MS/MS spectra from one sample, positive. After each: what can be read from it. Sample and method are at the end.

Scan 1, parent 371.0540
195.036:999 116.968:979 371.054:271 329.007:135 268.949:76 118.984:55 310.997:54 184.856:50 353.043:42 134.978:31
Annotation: Likely metal adduct ion. tR 17.5 min.

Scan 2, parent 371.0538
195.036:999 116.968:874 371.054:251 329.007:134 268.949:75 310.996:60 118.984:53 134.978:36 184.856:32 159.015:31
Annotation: Likely metal adduct ion. tR 17.7 min.

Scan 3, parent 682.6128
367.335:999 369.351:674 385.346:521 159.117:420[C12H15+] 95.086:320[C7H11+] 147.117:290[C11H15+] 81.070:286[C6H9+] 109.101:263[C8H13+] 161.132:255[C12H17+] 133.101:224[C10H13+]
Annotation: The ion is C45H80NO3+. Class: Steroids and steroid derivatives. This scan alone may not settle the call. tR 17.8 min.

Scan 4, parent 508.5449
508.544:999[precursor] 282.315:189 57.071:100[C4H9+] 71.086:77[C5H11+] 296.331:55 85.102:38[C6H13+] 60.045:27[C2H6NO+] 58.066:22[C3H8N+] 100.076:19[C5H10NO+] 69.070:14[C5H9+]
Annotation: The ion is C34H70NO+. tR 18.0 min.

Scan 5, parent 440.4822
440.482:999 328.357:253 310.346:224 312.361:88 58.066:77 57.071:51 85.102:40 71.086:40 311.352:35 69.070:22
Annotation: The ion is C29H62NO+. tR 17.9 min.

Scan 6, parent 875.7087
875.709:999[precursor] 81.070:198[C6H9+] 95.086:177[C7H11+] 67.055:161[C5H7+] 109.101:77[C8H13+] 83.086:75[C6H11+] 595.467:73 69.071:72[C5H9+] 93.070:66[C7H9+] 573.487:60
Annotation: Best ion formula, uncertain: C55H96NaO6+. tR 18.0 min.

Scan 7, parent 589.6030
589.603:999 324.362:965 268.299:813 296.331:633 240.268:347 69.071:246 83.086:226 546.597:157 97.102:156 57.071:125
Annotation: By mass alone: 97.102 C7H13+, 83.086 C6H11+, 69.071 C5H9+. tR 17.8 min.

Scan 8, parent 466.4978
466.497:999[precursor] 294.315:354[C20H40N+] 312.326:122[C20H42NO+] 57.071:111[C4H9+] 100.076:99[C5H10NO+] 71.086:77[C5H11+] 85.102:71[C6H13+] 60.045:59[C2H6NO+] 84.081:59[C5H10N+] 89.060:55
Annotation: C31H64NO+; most likely C31H63NO as [M+H]+. No structure assigned. tR 17.5 min.
Chance of each structure for C31H63NO [M+H]+: hentriacontanamide, CCCCCCCCCCCCCCCCCCCCCCCCCCCCCCC(N)=O: 0.07 | 3-(octacos-1-enylamino)propan-1-ol, CCCCCCCCCCCCCCCCCCCCCCCCCCC=CNCCCO: 0.04 | not listed: 0.89

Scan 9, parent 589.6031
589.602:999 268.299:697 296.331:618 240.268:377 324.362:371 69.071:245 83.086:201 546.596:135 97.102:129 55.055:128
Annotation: By mass alone: 97.102 C7H13+, 83.086 C6H11+, 69.071 C5H9+. tR 17.5 min.

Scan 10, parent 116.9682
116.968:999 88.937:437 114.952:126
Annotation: Likely inorganic or metal-containing ion. tR 17.7 min.

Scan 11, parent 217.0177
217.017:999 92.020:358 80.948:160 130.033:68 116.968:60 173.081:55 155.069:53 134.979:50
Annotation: Likely inorganic or metal-containing ion. This scan alone may not settle the call. tR 17.9 min.

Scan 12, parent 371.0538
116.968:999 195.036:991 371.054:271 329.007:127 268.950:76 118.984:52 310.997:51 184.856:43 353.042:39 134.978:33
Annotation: Likely metal adduct ion. tR 17.9 min.

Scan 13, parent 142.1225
84.081:999[C5H10N+ (C3H6O lost)] 142.122:969[precursor] 58.066:500[C3H8N+ (C5H8O lost)] 72.045:121[C3H6NO+ (C5H10 lost)] 71.061:108 60.045:73[C2H6NO+ (C6H10 lost)] 92.019:63 83.086:63[C6H11+ (C2H5NO lost)] 83.050:62[C5H7O+ (C3H9N lost)] 100.112:47[C6H14N+ (C2H2O lost)]
Annotation: C8H16NO+; most likely C8H15NO as [M+H]+. No structure assigned. tR 17.8 min.

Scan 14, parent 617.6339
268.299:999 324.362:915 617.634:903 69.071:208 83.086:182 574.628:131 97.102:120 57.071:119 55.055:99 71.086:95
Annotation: Best ion formula, uncertain: C41H81N2O+. tR 17.9 min.

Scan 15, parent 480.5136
480.513:999[precursor] 338.377:137 352.394:62[C24H50N+] 100.076:38[C5H10NO+] 57.071:33[C4H9+] 71.086:33[C5H11+] 60.045:30[C2H6NO+] 85.102:21[C6H13+] 58.066:20[C3H8N+] 69.071:11[C5H9+]
Annotation: The ion is C32H66NO+. tR 17.8 min.

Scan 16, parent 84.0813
55.055:999[C4H7+ (CH3N lost)] 53.003:348 84.081:243[precursor] 56.058:112 67.990:35
Annotation: Best ion formula, uncertain: C5H10N+. tR 17.6 min.

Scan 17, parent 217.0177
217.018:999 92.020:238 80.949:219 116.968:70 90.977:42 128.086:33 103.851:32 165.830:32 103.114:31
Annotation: Likely inorganic or metal-containing ion. tR 17.6 min.

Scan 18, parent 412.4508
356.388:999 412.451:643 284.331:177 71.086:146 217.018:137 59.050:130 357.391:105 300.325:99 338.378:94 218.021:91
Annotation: The ion is C27H58NO+. tR 17.6 min.

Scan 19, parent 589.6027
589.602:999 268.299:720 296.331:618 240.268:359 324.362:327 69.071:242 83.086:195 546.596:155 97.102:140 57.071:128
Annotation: By mass alone: 97.102 C7H13+, 83.086 C6H11+, 69.071 C5H9+. tR 17.7 min.

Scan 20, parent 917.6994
917.697:999[precursor] 605.540:548 604.538:494[C41H73K+•] 95.086:353[C7H11+] 81.070:338[C6H9+] 67.055:264[C5H7+] 620.478:263 69.071:236[C5H9+] 83.086:183[C6H11+] 603.530:152
Annotation: The ion is C57H98KO6+. Class: Glycerolipids. Another ion of the same compound would help confirm this. tR 18.0 min.

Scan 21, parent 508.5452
508.545:999[precursor] 57.071:189[C4H9+] 92.021:174 71.086:133[C5H11+] 60.081:122[C3H10N+] 69.070:91[C5H9+] 282.314:72 283.263:45 85.102:40[C6H13+] 58.066:36[C3H8N+]
Annotation: Best ion formula, uncertain: C34H70NO+. tR 17.6 min.

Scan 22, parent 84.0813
55.055:999[C4H7+ (CH3N lost)] 84.081:332[precursor] 53.003:166 56.058:43 53.039:39
Annotation: Best ion formula, uncertain: C5H10N+. tR 17.9 min.

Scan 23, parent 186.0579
186.058:999[precursor] 106.065:177[C7H8N+ (CH4O2S lost)] 168.047:49[C8H10NOS+ (H2O lost)] 93.058:46[C6H7N+•] 126.091:31[C7H12NO+ (COS lost)] 84.960:18 88.022:13[C3H6NS+ (C5H6O2 lost)] 130.159:11 108.081:6
Annotation: Best ion formula, uncertain: C8H12NO2S+. tR 17.5 min.

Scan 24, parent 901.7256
901.724:999[precursor] 81.070:194[C6H9+] 67.055:160[C5H7+] 95.086:159[C7H11+] 621.484:87 599.503:79[C37H68NaO4+] 109.101:69[C8H13+] 93.070:64[C7H9+] 79.055:52[C6H7+] 69.071:50[C5H9+]
Annotation: Best ion formula, uncertain: C57H98NaO6+. tR 18.0 min.

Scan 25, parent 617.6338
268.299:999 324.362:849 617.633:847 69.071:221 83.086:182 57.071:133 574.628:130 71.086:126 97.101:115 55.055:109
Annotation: Best ion formula, uncertain: C41H81N2O+. tR 17.8 min.

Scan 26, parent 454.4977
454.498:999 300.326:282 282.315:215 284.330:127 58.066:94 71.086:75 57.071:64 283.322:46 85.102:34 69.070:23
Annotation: The ion is C30H64NO+. tR 18.0 min.

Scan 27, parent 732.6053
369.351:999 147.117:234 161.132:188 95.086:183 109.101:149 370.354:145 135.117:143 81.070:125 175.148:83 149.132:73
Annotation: By mass alone: 135.117 C10H15+, 109.101 C8H13+, 95.086 C7H11+, 81.070 C6H9+. tR 18.0 min.

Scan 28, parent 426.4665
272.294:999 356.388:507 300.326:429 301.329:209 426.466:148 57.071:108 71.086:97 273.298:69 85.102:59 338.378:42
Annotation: The ion is C28H60NO+. tR 18.0 min.

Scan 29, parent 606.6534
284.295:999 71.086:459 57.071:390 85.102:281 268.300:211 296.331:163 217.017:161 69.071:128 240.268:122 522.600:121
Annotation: By mass alone: 85.102 C6H13+, 71.086 C5H11+, 69.071 C5H9+. tR 18.0 min.

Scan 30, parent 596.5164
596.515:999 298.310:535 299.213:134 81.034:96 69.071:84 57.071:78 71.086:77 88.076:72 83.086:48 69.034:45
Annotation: By mass alone: 88.076 C4H10NO+, 83.086 C6H11+, 81.034 C5H5O+, 71.086 C5H11+, 69.071 C5H9+, 69.034 C4H5O+. tR 17.6 min.

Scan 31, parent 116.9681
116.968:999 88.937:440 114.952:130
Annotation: Likely inorganic or metal-containing ion. tR 18.0 min.

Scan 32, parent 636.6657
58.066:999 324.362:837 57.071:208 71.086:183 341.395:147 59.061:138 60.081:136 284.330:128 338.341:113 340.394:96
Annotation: By mass alone: 71.086 C5H11+. tR 17.7 min.

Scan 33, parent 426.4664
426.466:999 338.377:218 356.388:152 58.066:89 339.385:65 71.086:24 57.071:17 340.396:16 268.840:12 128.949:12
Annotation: The ion is C28H60NO+. tR 17.9 min.

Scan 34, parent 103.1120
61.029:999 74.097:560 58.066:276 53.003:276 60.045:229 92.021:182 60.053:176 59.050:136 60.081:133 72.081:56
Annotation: By mass alone: 74.097 C4H12N+, 72.081 C4H10N+. tR 18.1 min.

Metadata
Source: Homo sapiens
Acquired on: Q-Exactive MS
Study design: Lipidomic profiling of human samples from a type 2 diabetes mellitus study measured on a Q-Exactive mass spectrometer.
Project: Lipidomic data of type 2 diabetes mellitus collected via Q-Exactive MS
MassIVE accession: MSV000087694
